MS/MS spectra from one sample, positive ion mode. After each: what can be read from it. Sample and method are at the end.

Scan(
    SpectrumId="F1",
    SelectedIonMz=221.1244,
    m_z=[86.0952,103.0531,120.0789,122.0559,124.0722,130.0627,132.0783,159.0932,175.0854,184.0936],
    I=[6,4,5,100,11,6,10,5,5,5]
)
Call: Best ion formula, uncertain: C10H18N2NaO2+. Another ion of the same compound would help confirm this. Estimated probability 0.58. Retention 0.5 min.
Peak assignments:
  86.0952 C5H12N+
  103.0531 C8H7+
  120.0789 C8H10N+
  122.0559 C5H9NNaO+
  124.0722 C5H11NNaO+

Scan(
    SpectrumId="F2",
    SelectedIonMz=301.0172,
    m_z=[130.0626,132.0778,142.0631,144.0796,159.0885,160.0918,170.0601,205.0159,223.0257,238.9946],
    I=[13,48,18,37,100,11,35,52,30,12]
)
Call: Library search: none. Ranked ion formulas (unconfirmed): C10H12ClFKN2O3+, score 0.08. Retention 2.5 min.

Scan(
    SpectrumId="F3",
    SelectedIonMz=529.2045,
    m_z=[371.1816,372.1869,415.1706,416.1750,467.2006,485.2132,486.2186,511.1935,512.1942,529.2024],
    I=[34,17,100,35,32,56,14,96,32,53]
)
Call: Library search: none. Ranked ion formulas (unconfirmed): C27H30N4NaO6+, score 0.24. Neutral losses: H2O to 511.1935, CO2 to 485.2132. Retention 3.1 min.

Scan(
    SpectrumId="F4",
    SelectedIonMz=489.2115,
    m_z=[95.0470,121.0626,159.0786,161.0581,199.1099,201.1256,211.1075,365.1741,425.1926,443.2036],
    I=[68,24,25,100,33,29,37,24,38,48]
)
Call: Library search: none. Formula: undetermined. Neutral losses: CH2O2 to 443.2036, CH2O2 + H2O to 425.1926. Retention 3.1 min.

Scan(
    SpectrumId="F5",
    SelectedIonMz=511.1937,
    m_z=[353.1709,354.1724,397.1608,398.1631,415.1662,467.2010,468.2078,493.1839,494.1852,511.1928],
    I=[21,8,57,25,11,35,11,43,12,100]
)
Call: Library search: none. Formula: undetermined. Neutral losses: CO2 to 467.2010. Retention 3.4 min.

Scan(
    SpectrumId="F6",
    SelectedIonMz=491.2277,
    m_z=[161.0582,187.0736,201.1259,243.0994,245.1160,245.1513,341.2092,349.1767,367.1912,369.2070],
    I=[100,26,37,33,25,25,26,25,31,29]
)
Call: Ion C26H35O9+, likely [M+H]+ of C26H34O9; structure open. Estimated probability 0.73. Retention 3.5 min.
Structure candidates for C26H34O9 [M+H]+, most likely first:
  Deacetylnomilinic acid, CC(C)(O)C1CC(=O)C2(C)C(CCC3(C)C(c4ccoc4)OC(=O)C4OC432)C1(C)C(O)CC(=O)O: 0.18
  Terreusterpene D, C=C1CC2C3(C)CCC(=O)C(C)(C)C3C(=O)C3(O)OC(=O)C(C1(C)C(=O)C(C)(O)C(=O)OC)C23C: 0.12
  COC(=O)C(O)C1C(C)(C)OC(=O)CC2OC34CC(=O)OC(c5ccoc5)C3(C)CCC(C4)C21C: 0.03
  something else: 0.67
Peak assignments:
  161.0582 C10H9O2+
  187.0736 C12H11O2+
  201.1259 C14H17O+
  243.0994 C15H15O3+
  245.1160 C15H17O3+
  245.1513 C16H21O2+
  341.2092 C22H29O3+
  349.1767 C23H25O3+

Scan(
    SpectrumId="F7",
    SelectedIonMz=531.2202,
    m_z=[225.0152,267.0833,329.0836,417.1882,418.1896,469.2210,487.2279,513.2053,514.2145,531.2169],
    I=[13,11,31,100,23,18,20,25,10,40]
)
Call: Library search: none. Ranked ion formulas (unconfirmed): C28H35O10+, score 0.55. If C28H35O10+: main product ions: 513.2053 C28H33O9+, 487.2279 C27H35O8+, 469.2210 C27H33O7+, 417.1882 C23H29O7+, 329.0836 C14H17O9+, 267.0833 C13H15O6+. Neutral losses: H2O to 513.2053, CO2 to 487.2279. Retention 3.5 min.

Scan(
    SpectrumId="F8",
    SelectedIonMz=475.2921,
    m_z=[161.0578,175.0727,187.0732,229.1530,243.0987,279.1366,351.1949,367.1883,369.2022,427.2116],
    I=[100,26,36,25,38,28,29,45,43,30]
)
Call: Ion C25H39N4O5+, likely [M+H]+ of C25H38N4O5; structure open. A better scan would help confirm this. Estimated probability 0.91. Retention 3.7 min.
Structure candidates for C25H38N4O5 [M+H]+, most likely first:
  CCC(C)C(NC(=O)C1CCCN1C(=O)C(Cc1ccccc1)NC(=O)C(N)C(C)C)C(=O)O (in silico): 0.11
  CC(C)CC(NC(=O)C1CCCN1C(=O)C(Cc1ccccc1)NC(=O)C(N)C(C)C)C(=O)O (in silico): 0.04
  something else: 0.85
Peak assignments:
  161.0578 C10H9O2+
  175.0727 C11H11O2+
  187.0732 C12H11O2+
  229.1530 C11H21N2O3+
  243.0987 C15H15O3+
  351.1949 C23H27O3+
  367.1883 C23H27O4+
  369.2022 C23H29O4+

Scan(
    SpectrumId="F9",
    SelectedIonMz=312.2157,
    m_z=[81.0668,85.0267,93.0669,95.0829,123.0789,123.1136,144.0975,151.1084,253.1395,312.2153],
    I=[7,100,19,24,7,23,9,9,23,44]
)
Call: Composition C17H30NO4+; not identified further. A better scan would help confirm this. Estimated probability 0.92. Retention 3.9 min.
Peak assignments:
  85.0267 C4H5O2+
  95.0829 C7H11+
  123.0789 C8H11O+
  151.1084 C10H15O+
  253.1395 C14H21O4+
  312.2153 C17H30NO4+ (precursor)

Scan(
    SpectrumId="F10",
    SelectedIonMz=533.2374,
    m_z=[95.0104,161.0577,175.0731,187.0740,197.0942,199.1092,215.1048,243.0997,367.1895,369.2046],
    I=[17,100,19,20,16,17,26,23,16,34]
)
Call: [M+H]+ of C28H36O10; a weak lead is Nomilinic acid, CC(=O)OC(CC(=O)O)C1(C)C(C(C)(C)O)CC(=O)C2(C)C1CCC1(C)C(c3ccoc3)OC(=O)C3OC312 or something close to it. Estimated probability 0.51. Retention 4.0 min.
Structure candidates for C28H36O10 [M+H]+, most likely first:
  Nomilinic acid, CC(=O)OC(CC(=O)O)C1(C)C(C(C)(C)O)CC(=O)C2(C)C1CCC1(C)C(c3ccoc3)OC(=O)C3OC312: 0.30
  CC(=O)OC(C)(C)C1C(=O)CC2(C)C(CCC3(C)C(c4ccoc4)OC(=O)C4OC432)C1(C)C(O)CC(=O)O: 0.06
  CC(=O)OC1CC2C(C)(C)OC(=O)CC(O)C2(C)C2C(O)CC3(C)C(c4ccoc4)OC(=O)C4OC43C12C: 0.05
  something else: 0.59
Peak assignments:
  95.0104 C5H3O2+
  161.0577 C10H9O2+
  175.0731 C11H11O2+
  187.0740 C12H11O2+
  197.0942 C14H13O+
  199.1092 C14H15O+
  215.1048 C14H15O2+
  243.0997 C15H15O3+

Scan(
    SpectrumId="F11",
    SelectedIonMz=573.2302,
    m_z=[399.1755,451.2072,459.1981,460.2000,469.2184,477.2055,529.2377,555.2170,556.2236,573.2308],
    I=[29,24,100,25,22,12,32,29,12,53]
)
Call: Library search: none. Ranked ion formulas (unconfirmed): C30H37O11+, score 0.77; C28H38NaO11+, score 0.14. If C30H37O11+: fragments: 555.2170 C30H35O10+, 529.2377 C29H37O9+, 477.2055 C25H33O9+, 469.2184 C27H33O7+, 459.1981 C25H31O8+, 451.2072 C27H31O6+, 399.1755 C23H27O6+. Neutral losses: H2O to 555.2170, CO2 to 529.2377. Retention 4.1 min.

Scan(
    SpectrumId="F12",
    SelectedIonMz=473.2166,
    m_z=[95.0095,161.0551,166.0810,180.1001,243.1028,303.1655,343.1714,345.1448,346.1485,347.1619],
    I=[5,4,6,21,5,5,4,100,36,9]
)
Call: Composition C26H33O8+; not identified further. A better scan would help confirm this. Estimated probability 0.95. Retention 4.1 min.
Structure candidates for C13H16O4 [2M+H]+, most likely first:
  Ibuprofen carboxy acid, CC(Cc1ccc(C(C)C(=O)O)cc1)C(=O)O: 0.30
  something else: 0.70
Peak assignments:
  243.1028 C8H19O8+
  343.1714 C17H27O7+
  345.1448 C23H21O3+
  347.1619 C23H23O3+

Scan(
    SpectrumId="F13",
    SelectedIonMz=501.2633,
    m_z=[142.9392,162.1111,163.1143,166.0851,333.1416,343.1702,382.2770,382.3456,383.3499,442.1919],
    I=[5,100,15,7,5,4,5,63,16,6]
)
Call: Best ion formula, uncertain: C26H37N4O6+. Another ion of the same compound would help confirm this. Estimated probability 0.65. Retention 4.4 min.
Peak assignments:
  162.1111 C7H16NO3+
  166.0851 C9H12NO2+
  333.1416 C17H21N2O5+
  382.2770 C24H36N3O+
  442.1919 C23H28N3O6+

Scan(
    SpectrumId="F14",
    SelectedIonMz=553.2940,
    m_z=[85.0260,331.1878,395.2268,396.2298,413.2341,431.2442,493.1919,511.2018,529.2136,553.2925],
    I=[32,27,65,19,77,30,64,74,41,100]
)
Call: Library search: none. Formula: undetermined. Retention 4.9 min.

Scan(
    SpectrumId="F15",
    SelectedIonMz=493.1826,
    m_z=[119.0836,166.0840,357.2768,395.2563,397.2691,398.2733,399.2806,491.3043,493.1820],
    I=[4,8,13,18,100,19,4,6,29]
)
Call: Composition C26H30NaO8+; not identified further. Another ion of the same compound would help confirm this. Much of the strong signal is not assigned to this ion. Retention 4.9 min.

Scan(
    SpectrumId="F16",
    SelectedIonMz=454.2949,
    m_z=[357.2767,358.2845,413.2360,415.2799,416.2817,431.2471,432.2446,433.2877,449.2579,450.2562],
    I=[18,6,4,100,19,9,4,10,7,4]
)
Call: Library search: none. Ranked ion formulas (unconfirmed): C25H44NO4S+, score 0.12. Retention 5.9 min.

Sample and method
Source: Homo sapiens
Acquired on: maXis
Preparation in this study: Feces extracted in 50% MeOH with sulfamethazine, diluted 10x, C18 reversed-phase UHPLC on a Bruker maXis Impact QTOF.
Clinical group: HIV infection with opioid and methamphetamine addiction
Treatment: no buffer
Material: feces
Method: C18 RP-UHPLC, Bruker maXis Impact
Extract: 50% methanol
Data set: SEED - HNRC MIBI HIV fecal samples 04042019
